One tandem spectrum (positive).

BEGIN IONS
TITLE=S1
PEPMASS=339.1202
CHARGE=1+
98.061 18 C5H8NO+
110.060 17 C6H8NO+
160.097 34 C7H14NO3+
232.097 18 C13H14NO3+
276.086 19 C14H14NO5+ (CH5NO2 lost)
293.115 25 C14H17N2O5+ (CH2O2 lost)
306.155 27
319.129 23
320.114 17
321.110 52 C15H17N2O6+ (H2O lost)
321.144 30
322.092 31 C15H16NO7+ (NH3 lost)
322.126 21
323.125 30
337.107 20
337.139 100
337.179 52
339.120 98 C15H19N2O7+ (precursor)
END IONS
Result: Tentative composition C15H19N2O7+. RT = 145 s.
Chance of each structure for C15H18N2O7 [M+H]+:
- COc1cc(N2C(=O)NC(CCC(=O)O)C2=O)cc(OC)c1OC (0.14)
- other (0.86)

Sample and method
Listed for the study as a whole: Synechococcus, environmental samples
MS platform: Q Exactive HF-X
Preparation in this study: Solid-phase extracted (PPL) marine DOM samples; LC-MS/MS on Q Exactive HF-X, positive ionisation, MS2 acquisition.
Run details: method: positive mode, MS2, Q Exactive HF-X
Dataset: DOM Interlab-LCMS 2021 - lab 18
